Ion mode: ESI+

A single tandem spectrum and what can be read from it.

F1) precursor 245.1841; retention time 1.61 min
84.0739/115;86.0969/1000 (C5H12N+);123.0384/89;130.0824/107;131.0859/74 (C10H11+);139.0718/70;143.9583/93;159.0919/81;176.0178/81;177.0241/115;181.1355/100;187.1469/130;199.1967/89;200.0664/63;204.9737/126;224.1090/111;227.1734/130;245.1850/230 (C12H25N2O3+ (precursor)).
ID: C12H25N2O3+; most likely C12H24N2O3 as [M+H]+. No structure assigned. A better scan would help confirm this.
Candidates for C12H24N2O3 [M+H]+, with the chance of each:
- Leucylleucine, CC(C)CC(N)C(=O)NC(CC(C)C)C(=O)O (0.14)
- H-Leu-Ile-OH, CCC(C)C(NC(=O)C(N)CC(C)C)C(=O)O (0.05)
- H-Ile-Leu-OH, CCC(C)C(N)C(=O)NC(CC(C)C)C(=O)O (0.03)
- something else (0.78)
